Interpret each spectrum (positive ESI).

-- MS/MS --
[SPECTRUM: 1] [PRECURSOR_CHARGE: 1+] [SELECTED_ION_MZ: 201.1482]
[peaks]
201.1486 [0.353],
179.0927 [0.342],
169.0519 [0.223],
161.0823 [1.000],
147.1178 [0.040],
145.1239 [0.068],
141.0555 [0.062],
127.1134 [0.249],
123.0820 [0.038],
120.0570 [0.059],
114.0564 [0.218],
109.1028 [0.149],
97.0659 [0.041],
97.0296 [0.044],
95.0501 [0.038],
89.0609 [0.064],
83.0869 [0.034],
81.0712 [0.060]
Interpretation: Ion formula probably C11H21O3+. The call may need more than this one scan. Much of the strong signal is not assigned to this ion. Observed at 0.1 min.

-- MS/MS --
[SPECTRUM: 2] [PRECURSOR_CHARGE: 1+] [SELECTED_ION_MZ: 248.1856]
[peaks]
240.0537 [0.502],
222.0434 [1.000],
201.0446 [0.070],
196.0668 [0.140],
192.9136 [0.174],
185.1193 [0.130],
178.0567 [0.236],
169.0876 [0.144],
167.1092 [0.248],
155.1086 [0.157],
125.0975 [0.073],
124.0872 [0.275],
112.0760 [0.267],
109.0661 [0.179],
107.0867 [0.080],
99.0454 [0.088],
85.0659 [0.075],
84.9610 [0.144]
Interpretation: Ion formula probably C12H26NO4+. A better scan would help confirm this. Much of the strong signal is not assigned to this ion. Observed at 0.6 min.

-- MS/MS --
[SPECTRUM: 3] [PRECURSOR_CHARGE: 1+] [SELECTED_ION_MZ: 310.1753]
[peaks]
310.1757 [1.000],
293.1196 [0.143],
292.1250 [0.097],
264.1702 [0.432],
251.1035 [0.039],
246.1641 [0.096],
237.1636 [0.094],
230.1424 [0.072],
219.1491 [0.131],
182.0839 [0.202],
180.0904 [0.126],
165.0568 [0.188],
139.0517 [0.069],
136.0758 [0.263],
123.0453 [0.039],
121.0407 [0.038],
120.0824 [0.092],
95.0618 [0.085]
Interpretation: Ion C15H24N3O4+, likely [M+H]+ of C15H23N3O4; structure open. Estimated probability 0.75. Observed at 0.6 min.
Ranked candidates for C15H23N3O4 [M+H]+: 0.14 H-Lys-Tyr-OH, NCCCCC(N)C(=O)NC(Cc1ccc(O)cc1)C(=O)O; 0.03 tyrosyllysine, NCCCCC(NC(=O)C(N)Cc1ccc(O)cc1)C(=O)O; 0.83 something else
Fragment ions: 121.0407 C6H5N2O+; 136.0758 C8H10NO+; 165.0568 C12H7N+•; 180.0904 C9H12N2O2+•; 182.0839 C12H10N2+•; 219.1491 C13H19N2O+ loss of C2H5NO3; 230.1424 C14H18N2O+•; 251.1035 C12H15N2O4+ loss of C3H9N; 264.1702 C14H22N3O2+ loss of CH2O2; 310.1757 C15H24N3O4+ precursor

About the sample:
Source given for the study: Bike
MS platform: Q Exactive
Study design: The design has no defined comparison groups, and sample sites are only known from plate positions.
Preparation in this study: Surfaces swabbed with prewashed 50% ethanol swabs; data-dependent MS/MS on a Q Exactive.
Extract: 50% ethanol swab
Setting: bike and helmet surfaces
Material: swab of bike, helmet or lock surface
Data set: Wide MS Course Human Habitat Group 1
Accession: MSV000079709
